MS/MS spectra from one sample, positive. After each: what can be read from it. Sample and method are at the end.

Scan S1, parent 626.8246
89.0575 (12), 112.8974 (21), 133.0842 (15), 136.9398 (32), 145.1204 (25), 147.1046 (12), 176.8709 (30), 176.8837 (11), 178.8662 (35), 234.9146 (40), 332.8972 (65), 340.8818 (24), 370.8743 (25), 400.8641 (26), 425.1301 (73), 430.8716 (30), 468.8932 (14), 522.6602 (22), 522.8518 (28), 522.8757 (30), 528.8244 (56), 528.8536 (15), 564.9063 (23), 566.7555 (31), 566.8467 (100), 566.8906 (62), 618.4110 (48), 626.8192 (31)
Reads as inorganic or metal-containing ion. Estimated probability 0.65. Retention 0.5 min.

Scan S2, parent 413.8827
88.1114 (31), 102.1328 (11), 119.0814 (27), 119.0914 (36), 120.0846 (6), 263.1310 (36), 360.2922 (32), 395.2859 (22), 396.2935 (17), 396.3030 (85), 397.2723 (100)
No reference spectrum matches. No formula scored well. Small ions: 119.0814 C4H11N2O2+, 88.1114 C5H14N+. Retention 0.6 min.

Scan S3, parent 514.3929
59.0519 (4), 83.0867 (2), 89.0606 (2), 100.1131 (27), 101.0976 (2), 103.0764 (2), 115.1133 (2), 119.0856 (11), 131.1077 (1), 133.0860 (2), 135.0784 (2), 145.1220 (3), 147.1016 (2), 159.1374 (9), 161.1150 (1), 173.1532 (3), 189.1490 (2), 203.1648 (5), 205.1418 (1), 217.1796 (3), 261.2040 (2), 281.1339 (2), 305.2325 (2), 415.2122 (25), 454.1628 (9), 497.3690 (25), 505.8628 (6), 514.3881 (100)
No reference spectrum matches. No formula scored well. Mass differences fit NH3 to 497.3690. Small ions: 147.1016 C7H15O3+, 133.0860 C6H13O3+, 119.0856 C9H11+. Retention 0.7 min.

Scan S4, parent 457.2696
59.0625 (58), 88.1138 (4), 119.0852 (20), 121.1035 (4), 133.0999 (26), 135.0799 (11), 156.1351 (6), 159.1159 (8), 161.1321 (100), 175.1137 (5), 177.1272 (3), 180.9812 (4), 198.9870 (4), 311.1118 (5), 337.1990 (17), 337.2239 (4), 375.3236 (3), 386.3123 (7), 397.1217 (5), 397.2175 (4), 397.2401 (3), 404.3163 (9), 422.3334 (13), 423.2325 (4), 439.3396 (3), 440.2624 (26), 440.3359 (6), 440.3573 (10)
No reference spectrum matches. No formula scored well. Small ions: 161.1321 C12H17+, 159.1159 C12H15+, 119.0852 C9H11+. Retention 1.0 min.

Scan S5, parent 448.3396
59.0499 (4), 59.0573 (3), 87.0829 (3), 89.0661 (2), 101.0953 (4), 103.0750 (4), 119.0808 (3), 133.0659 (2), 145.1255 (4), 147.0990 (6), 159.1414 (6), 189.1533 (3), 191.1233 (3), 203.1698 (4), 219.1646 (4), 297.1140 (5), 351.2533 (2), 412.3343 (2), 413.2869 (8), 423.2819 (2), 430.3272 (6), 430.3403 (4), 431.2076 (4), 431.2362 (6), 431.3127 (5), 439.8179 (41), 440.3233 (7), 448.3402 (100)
Tentative composition C27H46NO4+. Retention 1.0 min.

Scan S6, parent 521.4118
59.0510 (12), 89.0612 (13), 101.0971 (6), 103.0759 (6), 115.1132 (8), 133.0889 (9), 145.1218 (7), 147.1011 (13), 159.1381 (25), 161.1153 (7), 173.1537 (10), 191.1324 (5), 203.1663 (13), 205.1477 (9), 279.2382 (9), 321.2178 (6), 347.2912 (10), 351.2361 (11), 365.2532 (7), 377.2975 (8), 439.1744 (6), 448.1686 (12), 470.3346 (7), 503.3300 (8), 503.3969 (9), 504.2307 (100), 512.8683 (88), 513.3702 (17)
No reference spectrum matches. No formula scored well. Small ions: 173.1537 C10H21O2+, 159.1381 C9H19O2+, 103.0759 C5H11O2+. Retention 1.1 min.

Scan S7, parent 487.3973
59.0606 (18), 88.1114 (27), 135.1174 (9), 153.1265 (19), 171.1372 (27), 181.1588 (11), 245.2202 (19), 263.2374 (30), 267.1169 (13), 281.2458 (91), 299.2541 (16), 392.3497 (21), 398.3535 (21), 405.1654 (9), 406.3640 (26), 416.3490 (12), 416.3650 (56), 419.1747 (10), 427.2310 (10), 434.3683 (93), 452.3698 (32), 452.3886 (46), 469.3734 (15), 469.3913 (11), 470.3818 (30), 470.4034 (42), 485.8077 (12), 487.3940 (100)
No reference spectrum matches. No formula scored well. Small ions: 135.1174 C10H15+, 88.1114 C5H14N+, 59.0606 C2H7N2+. Retention 1.1 min.

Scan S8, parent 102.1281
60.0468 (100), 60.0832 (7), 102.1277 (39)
Tentative composition C6H16N+. Retention 1.3 min.

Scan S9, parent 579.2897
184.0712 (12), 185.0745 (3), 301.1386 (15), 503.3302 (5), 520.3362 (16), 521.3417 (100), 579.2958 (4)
Tentative composition C32H44NaO8+. The call may need more than this one scan. Some main peaks are unassigned, so the spectrum may be mixed. Retention 1.3 min.

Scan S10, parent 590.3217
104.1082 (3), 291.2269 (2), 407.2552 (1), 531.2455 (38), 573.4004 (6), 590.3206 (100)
Probably LPC 22:6, C30H50NO7P, as [M+Na]+. Estimated probability 0.74. Retention 1.3 min.
Annotated peaks: m/z 531.2455 C27H41NaO7P+; m/z 590.3206 C30H50NNaO7P+ precursor

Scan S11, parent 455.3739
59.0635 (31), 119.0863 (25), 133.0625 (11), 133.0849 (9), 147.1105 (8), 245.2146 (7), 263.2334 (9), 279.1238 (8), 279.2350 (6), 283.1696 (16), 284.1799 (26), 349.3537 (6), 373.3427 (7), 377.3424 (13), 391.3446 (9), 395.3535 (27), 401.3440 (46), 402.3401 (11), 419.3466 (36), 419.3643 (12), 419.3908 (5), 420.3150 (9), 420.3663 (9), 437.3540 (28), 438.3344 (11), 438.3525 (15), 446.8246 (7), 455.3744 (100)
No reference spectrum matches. No formula scored well. Mass differences fit 3 H2O to 401.3440, C2H4O2 to 395.3535. Small ions: 119.0863 C9H11+. Retention 1.3 min.

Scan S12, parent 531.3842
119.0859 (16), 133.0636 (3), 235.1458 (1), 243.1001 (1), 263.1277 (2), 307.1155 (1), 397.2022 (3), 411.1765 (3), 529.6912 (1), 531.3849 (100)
Likely formula C27H56O8 ([M+Na]+, ion C27H56NaO8+). Likely class: Organooxygen compounds. This ion alone may not settle the call. Estimated probability 0.86. Retention 2.0 min.
Annotated peaks: m/z 119.0859 C9H11+; m/z 531.3849 C27H56NaO8+ precursor

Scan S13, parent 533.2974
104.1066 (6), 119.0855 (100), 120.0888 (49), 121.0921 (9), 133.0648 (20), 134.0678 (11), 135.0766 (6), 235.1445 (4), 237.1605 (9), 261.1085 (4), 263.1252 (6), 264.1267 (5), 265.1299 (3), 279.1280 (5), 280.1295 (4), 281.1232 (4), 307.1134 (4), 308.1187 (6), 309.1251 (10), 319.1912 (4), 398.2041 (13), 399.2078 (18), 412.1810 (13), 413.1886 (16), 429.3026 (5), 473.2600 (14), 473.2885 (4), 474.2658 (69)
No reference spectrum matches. No formula scored well. Small ions: 119.0855 C9H11+, 104.1066 C5H14NO+. Retention 2.2 min.

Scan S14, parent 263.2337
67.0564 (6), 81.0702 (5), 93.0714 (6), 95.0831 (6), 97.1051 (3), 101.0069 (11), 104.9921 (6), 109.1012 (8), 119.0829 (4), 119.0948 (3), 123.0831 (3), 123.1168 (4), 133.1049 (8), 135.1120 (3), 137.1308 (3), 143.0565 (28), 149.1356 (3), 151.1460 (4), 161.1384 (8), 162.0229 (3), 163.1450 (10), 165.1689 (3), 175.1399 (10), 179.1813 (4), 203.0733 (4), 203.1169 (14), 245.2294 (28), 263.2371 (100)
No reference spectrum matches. No formula scored well. Small ions: 135.1120 C5H15N2O2+. Retention 2.4 min.

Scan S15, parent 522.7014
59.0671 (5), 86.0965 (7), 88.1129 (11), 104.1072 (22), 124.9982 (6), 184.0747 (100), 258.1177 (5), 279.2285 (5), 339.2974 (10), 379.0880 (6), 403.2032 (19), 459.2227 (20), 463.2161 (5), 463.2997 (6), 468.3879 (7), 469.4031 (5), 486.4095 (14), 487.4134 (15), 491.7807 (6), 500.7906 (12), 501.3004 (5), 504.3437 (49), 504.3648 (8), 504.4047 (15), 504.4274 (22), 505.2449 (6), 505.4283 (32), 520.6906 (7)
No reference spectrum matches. No formula scored well. Small ions: 104.1072 C5H14NO+, 88.1129 C5H14N+, 86.0965 C5H12N+. Retention 2.5 min.

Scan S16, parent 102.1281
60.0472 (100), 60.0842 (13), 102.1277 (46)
Tentative composition C6H16N+. Retention 2.9 min.

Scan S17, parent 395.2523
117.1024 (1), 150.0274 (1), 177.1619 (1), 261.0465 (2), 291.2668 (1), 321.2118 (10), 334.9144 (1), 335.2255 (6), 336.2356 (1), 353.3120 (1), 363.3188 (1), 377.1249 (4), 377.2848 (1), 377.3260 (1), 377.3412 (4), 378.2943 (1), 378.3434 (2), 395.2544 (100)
Tentative composition C24H36NaO3+. This scan alone may not settle the call. Retention 3.0 min.

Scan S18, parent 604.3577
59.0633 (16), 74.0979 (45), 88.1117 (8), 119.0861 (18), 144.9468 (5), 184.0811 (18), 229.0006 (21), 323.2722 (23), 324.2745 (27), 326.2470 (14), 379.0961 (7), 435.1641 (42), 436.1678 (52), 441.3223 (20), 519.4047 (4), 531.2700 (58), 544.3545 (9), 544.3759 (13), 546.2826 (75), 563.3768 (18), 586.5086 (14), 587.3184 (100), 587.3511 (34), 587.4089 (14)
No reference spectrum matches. No formula scored well. Small ions: 119.0861 C9H11+, 88.1117 C5H14N+. Retention 3.0 min.

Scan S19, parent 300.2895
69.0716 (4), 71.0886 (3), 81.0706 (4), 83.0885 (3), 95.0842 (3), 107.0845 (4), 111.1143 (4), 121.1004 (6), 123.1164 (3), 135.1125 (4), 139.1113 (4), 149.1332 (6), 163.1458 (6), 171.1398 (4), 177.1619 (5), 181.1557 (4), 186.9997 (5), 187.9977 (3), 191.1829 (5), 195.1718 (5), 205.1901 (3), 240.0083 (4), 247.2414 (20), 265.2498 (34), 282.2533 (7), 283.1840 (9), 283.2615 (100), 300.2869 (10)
Tentative composition C18H38NO2+. This ion alone may not settle the call. Estimated probability 0.72. Retention 3.1 min.
Annotated peaks: m/z 81.0706 C6H9+; m/z 121.1004 C9H13+; m/z 139.1113 C9H15O+; m/z 149.1332 C11H17+; m/z 247.2414 C18H31+; m/z 283.2615 C18H35O2+; m/z 300.2869 C18H38NO2+ precursor

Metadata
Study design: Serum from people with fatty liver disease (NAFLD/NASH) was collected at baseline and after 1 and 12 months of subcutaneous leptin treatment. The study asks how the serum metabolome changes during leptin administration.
Run type: pooled QC
Method: positive mode QTOF
Dataset: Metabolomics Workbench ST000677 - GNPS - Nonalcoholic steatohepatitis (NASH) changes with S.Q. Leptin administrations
